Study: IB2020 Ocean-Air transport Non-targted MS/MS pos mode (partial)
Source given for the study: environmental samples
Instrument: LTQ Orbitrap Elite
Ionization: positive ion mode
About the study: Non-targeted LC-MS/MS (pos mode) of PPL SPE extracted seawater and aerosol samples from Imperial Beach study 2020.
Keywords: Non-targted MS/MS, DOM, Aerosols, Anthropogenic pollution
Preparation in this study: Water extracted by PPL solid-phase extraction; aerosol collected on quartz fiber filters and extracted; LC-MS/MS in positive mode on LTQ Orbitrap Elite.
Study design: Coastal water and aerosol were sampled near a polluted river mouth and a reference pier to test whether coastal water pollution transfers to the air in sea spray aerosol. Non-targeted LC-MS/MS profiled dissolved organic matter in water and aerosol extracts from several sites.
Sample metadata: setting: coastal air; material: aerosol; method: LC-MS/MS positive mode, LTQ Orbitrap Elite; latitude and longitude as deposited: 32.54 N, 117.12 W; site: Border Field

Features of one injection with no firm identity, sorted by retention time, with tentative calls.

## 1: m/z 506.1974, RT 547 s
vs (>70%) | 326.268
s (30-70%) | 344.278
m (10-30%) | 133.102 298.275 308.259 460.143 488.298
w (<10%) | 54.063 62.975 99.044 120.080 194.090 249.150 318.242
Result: Fragments with one fitting formula: 120.080 C8H10N+, 99.044 C5H7O2+. No confident formula. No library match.

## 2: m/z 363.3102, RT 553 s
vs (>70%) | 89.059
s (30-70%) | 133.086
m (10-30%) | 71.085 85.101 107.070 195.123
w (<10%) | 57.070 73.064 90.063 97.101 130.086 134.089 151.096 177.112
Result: Tentatively 3,6,9,12-Tetraoxatetracosan-1-ol, CCCCCCCCCCCCOCCOCCOCCOCCO or a related isomer (C20H42O5, [M+H]+). Class: Organooxygen compounds. Confidence 0.56.
Structure candidates for C20H42O5 [M+H]+, most likely first: 3,6,9,12-Tetraoxatetracosan-1-ol, CCCCCCCCCCCCOCCOCCOCCOCCO, p=0.56; something else, p=0.44
Peak assignments: 57.070 C4H9+; 71.085 C5H11+; 85.101 C6H13+; 107.070 C4H11O3+; 151.096 C6H15O4+; 195.123 C8H19O5+

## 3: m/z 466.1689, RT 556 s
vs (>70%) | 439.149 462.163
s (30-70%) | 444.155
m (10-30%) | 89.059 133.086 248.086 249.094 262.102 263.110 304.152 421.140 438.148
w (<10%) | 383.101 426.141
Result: Fragments with one fitting formula: 133.086 C6H13O3+, 89.059 C4H9O2+. Possible markers: 89.059 (polyethylene glycol unit). No confident formula. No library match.

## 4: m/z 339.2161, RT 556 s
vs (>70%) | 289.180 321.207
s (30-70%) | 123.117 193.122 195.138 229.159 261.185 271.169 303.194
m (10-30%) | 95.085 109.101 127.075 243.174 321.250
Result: C19H31O5+; most likely C19H30O5 as [M+H]+. No structure assigned. Confidence 0.91.
Structure candidates for C19H30O5 [M+H]+, most likely first: COC(=O)CC1(C)CCC2(OC(=O)CC3C(C)(C)CCCC32C)O1, p=0.26; something else, p=0.74
Peak assignments: 95.085 C7H11+; 109.101 C8H13+; 123.117 C9H15+; 127.075 C7H11O2+; 193.122 C12H17O2+; 195.138 C12H19O2+; 229.159 C16H21O+; 243.174 C17H23O+ (C2H8O4 lost); 261.185 C17H25O2+ (C2H6O3 lost); 271.169 C18H23O2+ (CH8O3 lost); 289.180 C18H25O3+ (CH6O2 lost); 303.194 C19H27O3+ (2 H2O lost)

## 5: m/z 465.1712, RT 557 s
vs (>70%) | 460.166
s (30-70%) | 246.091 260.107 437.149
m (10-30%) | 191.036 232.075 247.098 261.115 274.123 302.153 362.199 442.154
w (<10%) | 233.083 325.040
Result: Reads as metal adduct ion. Confidence 0.57.

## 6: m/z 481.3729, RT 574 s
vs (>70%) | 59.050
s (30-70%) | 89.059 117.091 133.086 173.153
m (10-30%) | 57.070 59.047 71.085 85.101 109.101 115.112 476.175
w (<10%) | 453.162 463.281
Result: C25H53O8+; most likely C25H52O8 as [M+H]+. No structure assigned. Confidence 0.78.
Peak assignments: 57.070 C4H9+; 59.050 C3H7O+; 71.085 C5H11+; 85.101 C6H13+; 89.059 C4H9O2+; 109.101 C8H13+; 115.112 C7H15O+; 117.091 C6H13O2+; 133.086 C6H13O3+; 173.153 C10H21O2+

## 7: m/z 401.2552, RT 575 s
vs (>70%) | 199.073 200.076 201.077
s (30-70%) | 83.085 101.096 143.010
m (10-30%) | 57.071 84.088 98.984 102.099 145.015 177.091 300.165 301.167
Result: Fragments with one fitting formula: 101.096 C6H13O+, 83.085 C6H11+. No confident formula. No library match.

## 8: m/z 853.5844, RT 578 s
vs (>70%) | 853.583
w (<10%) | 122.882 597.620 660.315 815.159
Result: Tentative composition C42H86NaO15+. This ion alone may not settle the call.

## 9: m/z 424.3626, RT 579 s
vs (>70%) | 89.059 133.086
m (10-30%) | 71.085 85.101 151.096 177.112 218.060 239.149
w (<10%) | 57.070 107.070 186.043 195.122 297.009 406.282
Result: [M+NH4]+ of C22H46O6; probably Laureth-5, CCCCCCCCCCCCOCCOCCOCCOCCOCCO or a near isomer. Class: Organooxygen compounds. Confidence 0.79.
Structure candidates for C22H46O6 [M+NH4]+, most likely first: Laureth-5, CCCCCCCCCCCCOCCOCCOCCOCCOCCO, p=0.79; something else, p=0.21
Peak assignments: 57.070 C4H9+; 71.085 C5H11+; 85.101 C6H13+; 107.070 C4H11O3+; 151.096 C6H15O4+; 195.122 C8H19O5+; 239.149 C10H23O6+

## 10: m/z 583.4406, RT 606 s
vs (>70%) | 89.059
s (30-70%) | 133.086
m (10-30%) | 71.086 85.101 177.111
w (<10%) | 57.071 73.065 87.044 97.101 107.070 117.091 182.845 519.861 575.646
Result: [M+H]+ of C30H62O10; probably Polidocanol, CCCCCCCCCCCCOCCOCCOCCOCCOCCOCCOCCOCCOCCO or a near isomer. Confidence 0.84.
Structure candidates for C30H62O10 [M+H]+, most likely first: Polidocanol, CCCCCCCCCCCCOCCOCCOCCOCCOCCOCCOCCOCCOCCO, p=0.84; something else, p=0.16
Peak assignments: 57.071 C4H9+; 71.086 C5H11+; 73.065 C4H9O+; 85.101 C6H13+; 87.044 C4H7O2+; 89.059 C4H9O2+; 97.101 C7H13+; 107.070 C4H11O3+; 117.091 C6H13O2+; 133.086 C6H13O3+; 177.111 C8H17O4+

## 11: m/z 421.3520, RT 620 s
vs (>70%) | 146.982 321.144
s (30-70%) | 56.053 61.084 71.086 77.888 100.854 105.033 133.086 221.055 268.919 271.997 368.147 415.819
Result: Ion formula C23H49O6+; adduct and structure open. This scan alone may not settle the call.

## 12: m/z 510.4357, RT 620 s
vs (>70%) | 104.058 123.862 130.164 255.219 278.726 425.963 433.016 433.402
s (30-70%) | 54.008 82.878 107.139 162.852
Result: Ion formula C27H60NO7+; adduct and structure open. This scan alone may not settle the call.

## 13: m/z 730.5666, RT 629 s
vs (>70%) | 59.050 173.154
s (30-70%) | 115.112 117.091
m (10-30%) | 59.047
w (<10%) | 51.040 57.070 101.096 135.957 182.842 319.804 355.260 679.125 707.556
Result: C37H80NO12+; most likely C37H76O12 as [M+NH4]+. No structure assigned. Confidence 0.81.
Structure candidates for C37H76O12 [M+NH4]+, most likely first: CCCCOCC(C)OCC(C)OCC(C)OCC(C)OCC(C)OCC(C)OCC(C)OCC(C)OCC(C)OCC(C)OCC(C)O, p=0.34; CCCCOC(C)COC(C)COC(C)COC(C)COC(C)COC(C)COC(C)COC(C)COC(C)COC(C)COC(C)CO, p=0.23; CCCCOCCCOCCCOCCCOCCCOCCCOCCCOCCCOCCCOCCCOCCCOCCCO, p=0.04; something else, p=0.39
Peak assignments: 57.070 C4H9+; 59.050 C3H7O+; 101.096 C6H13O+; 115.112 C7H15O+; 117.091 C6H13O2+; 173.154 C10H21O2+

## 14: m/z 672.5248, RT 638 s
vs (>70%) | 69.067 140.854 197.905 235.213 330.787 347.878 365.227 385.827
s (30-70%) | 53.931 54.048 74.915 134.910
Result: Reads as inorganic or metal-containing ion. Confidence 0.65.

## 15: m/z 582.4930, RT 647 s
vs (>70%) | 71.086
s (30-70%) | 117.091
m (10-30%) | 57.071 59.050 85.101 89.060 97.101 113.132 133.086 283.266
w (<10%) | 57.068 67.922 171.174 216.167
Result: Tentatively CCCCCCCCCCCCOCC(C)OCC(C)OCC(C)OCC(C)OCC(C)OCCOCCO or a related isomer (C31H64O8, [M+NH4]+). Confidence 0.51.
Peak assignments: 57.071 C4H9+; 59.050 C3H7O+; 71.086 C5H11+; 85.101 C6H13+; 97.101 C7H13+; 113.132 C8H17+; 117.091 C6H13O2+; 171.174 C11H23O+

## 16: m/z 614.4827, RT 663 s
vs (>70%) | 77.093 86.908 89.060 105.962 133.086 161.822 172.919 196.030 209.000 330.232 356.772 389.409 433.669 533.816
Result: Tentative composition C31H68NO10+. This scan alone may not settle the call.

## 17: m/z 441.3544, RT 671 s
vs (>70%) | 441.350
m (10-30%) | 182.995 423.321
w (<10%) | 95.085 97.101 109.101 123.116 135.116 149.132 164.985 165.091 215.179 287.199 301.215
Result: Fragments with one fitting formula: 165.091 C10H13O2+, 149.132 C11H17+, 135.116 C10H15+, 123.116 C9H15+, 109.101 C8H13+, 97.101 C7H13+, 95.085 C7H11+. No confident formula. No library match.

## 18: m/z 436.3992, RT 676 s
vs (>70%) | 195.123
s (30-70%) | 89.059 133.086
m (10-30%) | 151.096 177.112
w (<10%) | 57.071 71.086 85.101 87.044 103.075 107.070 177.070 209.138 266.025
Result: Tentatively 2-[2-[2-(2-hexadecoxyethoxy)ethoxy]ethoxy]ethanol, CCCCCCCCCCCCCCCCOCCOCCOCCOCCO or a related isomer (C24H50O5, [M+NH4]+). Class: Organooxygen compounds. Confidence 0.50.
Structure candidates for C24H50O5 [M+NH4]+, most likely first: 2-[2-[2-(2-hexadecoxyethoxy)ethoxy]ethoxy]ethanol, CCCCCCCCCCCCCCCCOCCOCCOCCOCCO, p=0.50; something else, p=0.50
Peak assignments: 57.071 C4H9+; 71.086 C5H11+; 85.101 C6H13+; 87.044 C4H7O2+; 103.075 C5H11O2+; 107.070 C4H11O3+; 151.096 C6H15O4+; 195.123 C8H19O5+; 209.138 C9H21O5+

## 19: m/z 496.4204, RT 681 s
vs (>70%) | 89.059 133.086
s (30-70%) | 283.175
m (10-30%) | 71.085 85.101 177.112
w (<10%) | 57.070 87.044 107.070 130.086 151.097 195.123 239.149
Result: C26H58NO7+; most likely C26H54O7 as [M+NH4]+. No structure assigned. Confidence 0.90.
Structure candidates for C26H54O7 [M+NH4]+, most likely first: 3,6,9,12,15,18-Hexaoxadotriacontan-1-ol, CCCCCCCCCCCCCCOCCOCCOCCOCCOCCOCCO, p=0.30; CCCCCCCCCCCCC(C)OCCOCCOCCOCCOCCOCCO (in silico), p=0.07; something else, p=0.63
Peak assignments: 71.085 C5H11+; 85.101 C6H13+; 107.070 C4H11O3+; 151.097 C6H15O4+; 195.123 C8H19O5+; 239.149 C10H23O6+; 283.175 C12H27O7+

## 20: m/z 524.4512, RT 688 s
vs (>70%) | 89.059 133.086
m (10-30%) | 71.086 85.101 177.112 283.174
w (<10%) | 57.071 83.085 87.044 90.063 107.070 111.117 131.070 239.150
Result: Tentatively CCCCCCCCCCCCCCCCOCCOCCOCCOCCOCCOCCO or a related isomer (C28H58O7, [M+NH4]+). Class: Organooxygen compounds. Confidence 0.55.
Structure candidates for C28H58O7 [M+NH4]+, most likely first: CCCCCCCCCCCCCCCCOCCOCCOCCOCCOCCOCCO, p=0.55; something else, p=0.45
Peak assignments: 57.071 C4H9+; 71.086 C5H11+; 83.085 C6H11+; 85.101 C6H13+; 87.044 C4H7O2+; 107.070 C4H11O3+; 111.117 C8H15+; 131.070 C6H11O3+; 283.174 C12H27O7+

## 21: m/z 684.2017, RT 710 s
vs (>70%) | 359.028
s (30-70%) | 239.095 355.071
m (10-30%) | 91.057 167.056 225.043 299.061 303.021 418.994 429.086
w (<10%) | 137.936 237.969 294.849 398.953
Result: Reads as siloxane background ion. Confidence 0.95.

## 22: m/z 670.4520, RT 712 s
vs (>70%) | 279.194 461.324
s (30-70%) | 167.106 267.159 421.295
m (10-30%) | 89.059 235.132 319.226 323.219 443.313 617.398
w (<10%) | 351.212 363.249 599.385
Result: Fragments with one fitting formula: 167.106 C10H15O2+, 89.059 C4H9O2+. No confident formula. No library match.

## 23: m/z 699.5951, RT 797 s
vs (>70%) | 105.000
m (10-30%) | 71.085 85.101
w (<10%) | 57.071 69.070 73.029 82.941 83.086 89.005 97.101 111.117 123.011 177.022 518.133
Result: C42H83O5S+; most likely C42H82O5S as [M+H]+. No structure assigned. Confidence 0.88.
Structure candidates for C42H82O5S [M+H]+, most likely first: octadecyl 3-(3-octadecoxy-3-oxopropyl)sulfinylpropanoate, CCCCCCCCCCCCCCCCCCOC(=O)CCS(=O)CCC(=O)OCCCCCCCCCCCCCCCCCC, p=0.30; CC(C)CCCCCCCCCCCCCCCOC(=O)CC[S+]([O-])CCC(=O)OCCCCCCCCCCCCCCCC(C)C (in silico), p=0.03; something else, p=0.67
Peak assignments: 57.071 C4H9+; 71.085 C5H11+; 73.029 C3H5O2+; 83.086 C6H11+; 85.101 C6H13+; 89.005 C3H5OS+; 97.101 C7H13+; 105.000 C3H5O2S+; 111.117 C8H15+; 123.011 C3H7O3S+; 177.022 C6H9O4S+

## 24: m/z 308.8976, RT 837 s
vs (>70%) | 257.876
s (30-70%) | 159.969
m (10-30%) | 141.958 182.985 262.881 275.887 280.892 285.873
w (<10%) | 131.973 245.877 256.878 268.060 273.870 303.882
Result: Reads as inorganic or metal-containing ion. Confidence 0.80.

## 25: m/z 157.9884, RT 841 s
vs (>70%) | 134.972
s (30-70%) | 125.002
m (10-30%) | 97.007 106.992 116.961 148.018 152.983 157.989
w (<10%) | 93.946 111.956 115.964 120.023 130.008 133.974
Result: Reads as inorganic or metal-containing ion. Confidence 0.80.
